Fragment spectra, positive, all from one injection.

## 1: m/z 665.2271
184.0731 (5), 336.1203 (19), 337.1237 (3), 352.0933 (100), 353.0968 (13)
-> Tentative formulas, best first: C28H41O18+, score 0.84. If right, neutral C28H40O18, [M+H]+. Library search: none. tR 360 s.

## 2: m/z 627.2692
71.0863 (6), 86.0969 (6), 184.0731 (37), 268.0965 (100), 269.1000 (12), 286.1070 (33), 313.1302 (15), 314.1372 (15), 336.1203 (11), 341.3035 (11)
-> Small ions: 86.0969 C5H12N+, 71.0863 C5H11+. No formula scored well. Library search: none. tR 361 s.

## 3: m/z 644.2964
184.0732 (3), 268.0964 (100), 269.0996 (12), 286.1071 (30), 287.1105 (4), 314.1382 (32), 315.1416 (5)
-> [2M+NH4]+ of C18H19NO4, probably Coumarin 314, CCOC(=O)c1cc2cc3c4c(c2oc1=O)CCCN4CCC3. Likely class: Coumarins and derivatives. This ion alone may not settle the call. Confidence 0.87. tR 361 s.
Peak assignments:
m/z 314.1382 C18H20NO4+
m/z 286.1071 C16H16NO4+
m/z 268.0964 C16H14NO3+

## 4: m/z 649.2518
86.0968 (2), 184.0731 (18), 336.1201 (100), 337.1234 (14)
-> [2M+Na]+ of C18H19NO4, probably Coumarin 314, CCOC(=O)c1cc2cc3c4c(c2oc1=O)CCCN4CCC3. Likely class: Coumarins and derivatives. This ion alone may not settle the call. Confidence 0.88. tR 371 s.
Peak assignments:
m/z 336.1201 C18H19NNaO4+
m/z 184.0731 C10H11NNaO+

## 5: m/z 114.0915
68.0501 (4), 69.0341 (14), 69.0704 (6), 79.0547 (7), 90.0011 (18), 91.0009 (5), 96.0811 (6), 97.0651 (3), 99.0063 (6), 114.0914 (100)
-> C6H12NO+; most likely C6H11NO as [M+H]+. No structure assigned. Confidence 0.70. tR 381 s.
Peak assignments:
m/z 114.0914 C6H12NO+ (precursor)
m/z 97.0651 C6H9O+ (NH3 lost)
m/z 96.0811 C6H10N+ (H2O lost)
m/z 79.0547 C6H7+ (H2O + NH3 lost)
m/z 69.0704 C5H9+ (CH3NO lost)
m/z 69.0341 C4H5O+ (C2H7N lost)
m/z 68.0501 C4H6N+ (C2H6O lost)
Candidates, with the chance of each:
Caprolactam, OC1=NCCCCC1 as [M+H]+ (32%)
Aminocaproic acid, NCCCCCC(=O)O as [M+H-H2O]+ (5%)
none of these (63%)

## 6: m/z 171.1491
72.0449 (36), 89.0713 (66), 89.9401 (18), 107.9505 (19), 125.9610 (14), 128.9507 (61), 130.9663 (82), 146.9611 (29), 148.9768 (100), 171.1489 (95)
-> The ion is C9H19N2O+. A better scan would help confirm this. tR 383 s.

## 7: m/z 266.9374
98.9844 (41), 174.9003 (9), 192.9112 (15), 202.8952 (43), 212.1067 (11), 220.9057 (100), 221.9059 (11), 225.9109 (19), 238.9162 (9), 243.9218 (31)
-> Likely inorganic or metal-containing ion. A better scan would help confirm this. Confidence 0.78. tR 409 s.

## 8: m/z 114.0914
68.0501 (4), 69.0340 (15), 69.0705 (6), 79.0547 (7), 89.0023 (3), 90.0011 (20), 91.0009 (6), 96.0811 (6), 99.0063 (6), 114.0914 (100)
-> C6H12NO+; most likely C6H11NO as [M+H]+. No structure assigned. Confidence 0.70. tR 441 s.
Peak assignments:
m/z 114.0914 C6H12NO+ (precursor)
m/z 96.0811 C6H10N+ (H2O lost)
m/z 79.0547 C6H7+ (H2O + NH3 lost)
m/z 69.0705 C5H9+ (CH3NO lost)
m/z 69.0340 C4H5O+ (C2H7N lost)
m/z 68.0501 C4H6N+ (C2H6O lost)
Candidates, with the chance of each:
Caprolactam, OC1=NCCCCC1 as [M+H]+ (21%)
Aminocaproic acid, NCCCCCC(=O)O as [M+H-H2O]+ (5%)
none of these (74%)

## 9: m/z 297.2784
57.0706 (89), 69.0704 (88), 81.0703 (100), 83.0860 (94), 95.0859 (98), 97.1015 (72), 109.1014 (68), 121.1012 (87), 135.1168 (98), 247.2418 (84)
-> A weak lead: FA 18:1 methyl ester, C19H36O2, [M+H]+. Confidence 0.64. tR 450 s.
Peak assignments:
m/z 247.2418 C18H31+ (CH6O2 lost)
m/z 135.1168 C10H15+
m/z 121.1012 C9H13+
m/z 109.1014 C8H13+
m/z 97.1015 C7H13+
m/z 95.0859 C7H11+
m/z 83.0860 C6H11+
m/z 81.0703 C6H9+
m/z 69.0704 C5H9+
m/z 57.0706 C4H9+

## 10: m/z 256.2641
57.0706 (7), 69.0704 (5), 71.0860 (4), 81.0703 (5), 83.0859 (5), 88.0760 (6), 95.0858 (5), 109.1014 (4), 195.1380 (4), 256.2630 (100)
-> [M+H]+ of C16H33NO; a weak lead is Palmitamide, CCCCCCCCCCCCCCCC(N)=O or something close to it. Confidence 0.58. tR 559 s.
Peak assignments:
m/z 256.2630 C16H34NO+ (precursor)
m/z 109.1014 C8H13+
m/z 95.0858 C7H11+
m/z 88.0760 C4H10NO+
m/z 83.0859 C6H11+
m/z 81.0703 C6H9+
m/z 71.0860 C5H11+
m/z 69.0704 C5H9+
m/z 57.0706 C4H9+
Candidates, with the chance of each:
Palmitamide, CCCCCCCCCCCCCCCC(N)=O as [M+H]+ (58%)
hexadec-11-en-2-one, CCCCC=CCCCCCCCCC(C)=O as [M+NH4]+ (4%)
none of these (38%)

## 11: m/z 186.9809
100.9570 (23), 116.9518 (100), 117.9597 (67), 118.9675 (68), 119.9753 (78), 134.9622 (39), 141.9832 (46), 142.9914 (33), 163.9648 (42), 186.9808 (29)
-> Likely inorganic or metal-containing ion. Confidence 0.80. tR 570 s.

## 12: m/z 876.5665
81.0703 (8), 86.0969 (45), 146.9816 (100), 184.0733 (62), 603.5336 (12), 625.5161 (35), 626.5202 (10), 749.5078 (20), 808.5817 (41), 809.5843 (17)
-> Small ions: 86.0969 C5H12N+, 81.0703 C6H9+. No formula scored well. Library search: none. tR 580 s.

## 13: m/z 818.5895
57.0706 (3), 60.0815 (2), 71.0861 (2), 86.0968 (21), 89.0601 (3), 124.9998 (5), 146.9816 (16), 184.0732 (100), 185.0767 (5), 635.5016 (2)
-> A weak lead: PC 36:2;O2, C44H84NO10P, [M+H]+. Confidence 0.62. tR 581 s.
Peak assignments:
m/z 184.0732 C5H15NO4P+
m/z 124.9998 C2H6O4P+
m/z 86.0968 C5H12N+

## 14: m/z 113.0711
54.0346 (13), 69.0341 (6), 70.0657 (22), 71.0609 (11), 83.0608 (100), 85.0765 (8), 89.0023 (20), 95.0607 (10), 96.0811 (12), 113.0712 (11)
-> C5H9N2O+; most likely C5H8N2O as [M+H]+. No structure assigned. Confidence 0.76. tR 585 s.
Peak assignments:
m/z 113.0712 C5H9N2O+ (precursor)
m/z 95.0607 C5H7N2+ (H2O lost)
m/z 85.0765 C4H9N2+ (CO lost)
m/z 83.0608 C4H7N2+ (CH2O lost)
m/z 71.0609 C3H7N2+ (C2H2O lost)
m/z 70.0657 C4H8N+ (HNCO lost)
m/z 69.0341 C4H5O+ (CH4N2 lost)
m/z 54.0346 C3H4N+ (C2H5NO lost)

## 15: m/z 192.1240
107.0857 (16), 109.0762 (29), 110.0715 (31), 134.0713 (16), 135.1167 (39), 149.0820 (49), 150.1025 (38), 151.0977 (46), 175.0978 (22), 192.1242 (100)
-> Best ion formula, uncertain: C9H14N5+. Confidence 0.88. tR 586 s.
Peak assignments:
m/z 192.1242 C9H14N5+ (precursor)
m/z 175.0978 C9H11N4+ (NH3 lost)
m/z 151.0977 C7H11N4+ (C2H3N lost)
m/z 150.1025 C8H12N3+ (CH2N2 lost)
m/z 149.0820 C7H9N4+ (C2H5N lost)
m/z 134.0713 C7H8N3+ (C2H6N2 lost)
m/z 110.0715 C5H8N3+ (C4H6N2 lost)
m/z 109.0762 C6H9N2+ (C3H5N3 lost)

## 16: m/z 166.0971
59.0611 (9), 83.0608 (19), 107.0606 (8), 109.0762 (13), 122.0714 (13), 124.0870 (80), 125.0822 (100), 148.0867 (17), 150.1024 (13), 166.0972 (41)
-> C8H12N3O+; most likely C8H11N3O as [M+H]+. No structure assigned. Confidence 0.86. tR 593 s.
Peak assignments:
m/z 166.0972 C8H12N3O+ (precursor)
m/z 148.0867 C8H10N3+ (H2O lost)
m/z 124.0870 C6H10N3+ (C2H2O lost)
m/z 122.0714 C6H8N3+ (C2H4O lost)
m/z 109.0762 C6H9N2+ (C2H3NO lost)
m/z 107.0606 C6H7N2+ (C2H5NO lost)
m/z 83.0608 C4H7N2+ (C4H5NO lost)
m/z 59.0611 C2H7N2+
Candidates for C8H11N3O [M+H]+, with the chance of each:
N-(2,5-dimethylpyrimidin-4-yl)acetamide, CC(=O)Nc1nc(C)ncc1C (in silico) (9%)
CC(=O)Nc1cnc(C)nc1C (in silico) (4%)
CC(=O)Nc1nc(C)cnc1C (in silico) (4%)
none of these (83%)

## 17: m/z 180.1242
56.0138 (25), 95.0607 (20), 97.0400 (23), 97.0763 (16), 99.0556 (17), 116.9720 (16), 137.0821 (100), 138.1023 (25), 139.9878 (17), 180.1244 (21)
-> Best ion formula, uncertain: C8H14N5+. Confidence 0.58. tR 607 s.
Peak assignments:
m/z 180.1244 C8H14N5+ (precursor)
m/z 138.1023 C7H12N3+ (CH2N2 lost)
m/z 137.0821 C6H9N4+ (C2H5N lost)
m/z 97.0763 C5H9N2+ (C3H5N3 lost)
m/z 95.0607 C5H7N2+ (C3H7N3 lost)

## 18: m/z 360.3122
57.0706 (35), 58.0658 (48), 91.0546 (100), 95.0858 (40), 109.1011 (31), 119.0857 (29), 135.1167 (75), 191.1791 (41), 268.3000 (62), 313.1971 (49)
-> Best ion formula, uncertain: C20H42NO4+. Confidence 0.53. tR 613 s.
Peak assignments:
m/z 268.3000 C18H38N+ (C2H4O4 lost)
m/z 191.1791 C14H23+
m/z 135.1167 C10H15+
m/z 119.0857 C9H11+
m/z 109.1011 C8H13+
m/z 95.0858 C7H11+
m/z 91.0546 C7H7+
m/z 57.0706 C4H9+

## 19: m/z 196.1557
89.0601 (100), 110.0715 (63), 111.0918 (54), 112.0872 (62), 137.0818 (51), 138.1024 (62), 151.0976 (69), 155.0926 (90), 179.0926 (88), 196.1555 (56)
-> Best ion formula, uncertain: C9H18N5+. Confidence 0.88. tR 627 s.
Peak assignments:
m/z 196.1555 C9H18N5+ (precursor)
m/z 151.0976 C7H11N4+ (C2H7N lost)
m/z 138.1024 C7H12N3+ (C2H6N2 lost)
m/z 137.0818 C6H9N4+ (C3H9N lost)
m/z 112.0872 C5H10N3+ (C4H8N2 lost)
m/z 111.0918 C6H11N2+ (C3H7N3 lost)
m/z 110.0715 C5H8N3+ (C4H10N2 lost)

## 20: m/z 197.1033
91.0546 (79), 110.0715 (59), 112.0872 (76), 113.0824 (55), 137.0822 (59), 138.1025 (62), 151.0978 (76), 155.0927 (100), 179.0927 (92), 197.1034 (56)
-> C8H13N4O2+; most likely C8H12N4O2 as [M+H]+. No structure assigned. Confidence 0.87. tR 632 s.
Peak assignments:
m/z 197.1034 C8H13N4O2+ (precursor)
m/z 179.0927 C8H11N4O+ (H2O lost)
m/z 155.0927 C6H11N4O+ (C2H2O lost)
m/z 151.0978 C7H11N4+ (CH2O2 lost)
m/z 138.1025 C7H12N3+ (CHNO2 lost)
m/z 137.0822 C6H9N4+ (C2H4O2 lost)
m/z 113.0824 C4H9N4+ (C4H4O2 lost)
m/z 112.0872 C5H10N3+ (C3H3NO2 lost)
m/z 110.0715 C5H8N3+ (C3H5NO2 lost)

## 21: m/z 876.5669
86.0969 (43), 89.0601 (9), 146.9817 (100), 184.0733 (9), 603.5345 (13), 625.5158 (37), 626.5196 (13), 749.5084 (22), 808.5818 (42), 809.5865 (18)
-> Small ions: 89.0601 C4H9O2+, 86.0969 C5H12N+. No formula scored well. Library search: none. tR 634 s.

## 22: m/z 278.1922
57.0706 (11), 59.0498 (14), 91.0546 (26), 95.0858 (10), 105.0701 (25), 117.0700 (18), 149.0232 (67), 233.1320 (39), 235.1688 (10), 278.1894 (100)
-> Small ions: 117.0700 C9H9+, 105.0701 C8H9+, 95.0858 C7H11+, 91.0546 C7H7+, 59.0498 C3H7O+, 57.0706 C4H9+. No formula scored well. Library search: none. tR 658 s.

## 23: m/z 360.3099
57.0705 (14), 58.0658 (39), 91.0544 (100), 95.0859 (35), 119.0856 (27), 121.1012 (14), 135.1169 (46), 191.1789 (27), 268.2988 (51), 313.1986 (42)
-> Best ion formula, uncertain: C20H42NO4+. Confidence 0.53. tR 660 s.
Peak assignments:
m/z 191.1789 C14H23+
m/z 135.1169 C10H15+
m/z 121.1012 C9H13+
m/z 119.0856 C9H11+
m/z 95.0859 C7H11+
m/z 91.0544 C7H7+
m/z 57.0705 C4H9+

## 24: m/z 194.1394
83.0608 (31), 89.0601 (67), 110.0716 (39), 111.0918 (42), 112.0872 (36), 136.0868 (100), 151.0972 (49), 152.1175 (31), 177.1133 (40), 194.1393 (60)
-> Best ion formula, uncertain: C9H16N5+. Confidence 0.81. tR 671 s.
Peak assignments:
m/z 194.1393 C9H16N5+ (precursor)
m/z 152.1175 C8H14N3+ (CH2N2 lost)
m/z 151.0972 C7H11N4+ (C2H5N lost)
m/z 136.0868 C7H10N3+ (C2H6N2 lost)
m/z 112.0872 C5H10N3+ (C4H6N2 lost)
m/z 111.0918 C6H11N2+ (C3H5N3 lost)
m/z 110.0716 C5H8N3+ (C4H8N2 lost)
m/z 83.0608 C4H7N2+

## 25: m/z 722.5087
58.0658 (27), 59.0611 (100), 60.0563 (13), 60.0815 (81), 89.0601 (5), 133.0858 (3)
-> Small ions: 60.0815 C3H10N+, 59.0611 C2H7N2+, 58.0658 C3H8N+. Tentative formulas, best first: C43H68N3O6+, score 0.13. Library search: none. tR 675 s.

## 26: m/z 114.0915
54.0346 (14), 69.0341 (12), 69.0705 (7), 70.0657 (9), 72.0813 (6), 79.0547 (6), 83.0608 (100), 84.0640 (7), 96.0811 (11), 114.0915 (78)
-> The ion is C6H12NO+. tR 694 s.

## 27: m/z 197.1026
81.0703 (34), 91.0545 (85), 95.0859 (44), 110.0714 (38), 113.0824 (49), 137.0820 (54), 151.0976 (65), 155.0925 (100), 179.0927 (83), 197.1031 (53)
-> C8H13N4O2+; most likely C8H12N4O2 as [M+H]+. No structure assigned. Confidence 0.85. tR 708 s.
Peak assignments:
m/z 197.1031 C8H13N4O2+ (precursor)
m/z 179.0927 C8H11N4O+ (H2O lost)
m/z 155.0925 C6H11N4O+ (C2H2O lost)
m/z 151.0976 C7H11N4+ (CH2O2 lost)
m/z 137.0820 C6H9N4+ (C2H4O2 lost)
m/z 113.0824 C4H9N4+ (C4H4O2 lost)
m/z 110.0714 C5H8N3+ (C3H5NO2 lost)
m/z 81.0703 C6H9+

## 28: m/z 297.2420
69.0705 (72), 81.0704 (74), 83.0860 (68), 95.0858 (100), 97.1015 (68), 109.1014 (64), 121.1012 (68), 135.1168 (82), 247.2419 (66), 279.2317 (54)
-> Mass differences fit H2O to 279.2317. Small ions: 135.1168 C10H15+, 121.1012 C9H13+, 109.1014 C8H13+, 97.1015 C7H13+, 95.0858 C7H11+, 83.0860 C6H11+, 81.0704 C6H9+, 69.0705 C5H9+. No formula scored well. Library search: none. tR 712 s.

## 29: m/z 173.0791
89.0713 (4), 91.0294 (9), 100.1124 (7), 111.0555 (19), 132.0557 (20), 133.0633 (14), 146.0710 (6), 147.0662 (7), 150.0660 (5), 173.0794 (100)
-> Small ions: 111.0555 C5H7N2O+, 91.0294 C5H3N2+. No formula scored well. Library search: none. tR 719 s.

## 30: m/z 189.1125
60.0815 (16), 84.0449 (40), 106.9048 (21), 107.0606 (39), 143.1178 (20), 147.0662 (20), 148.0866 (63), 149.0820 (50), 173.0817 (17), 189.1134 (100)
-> Best ion formula, uncertain: C10H13N4+. Possibly formed in the source. Confidence 0.69. tR 722 s.
Peak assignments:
m/z 189.1134 C10H13N4+ (precursor)
m/z 173.0817 C9H9N4+ (CH4 lost)
m/z 149.0820 C7H9N4+ (C3H4 lost)
m/z 148.0866 C8H10N3+ (C2H3N lost)
m/z 147.0662 C7H7N4+ (C3H6 lost)
m/z 107.0606 C6H7N2+ (C4H6N2 lost)

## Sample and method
Acquired on: Q Exactive
Preparation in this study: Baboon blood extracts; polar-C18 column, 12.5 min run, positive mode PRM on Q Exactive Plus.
This injection: method: polar-C18, positive PRM, Q Exactive Plus; run type: standard
Data set: Massive UTEP BB Pos PRM 04192019
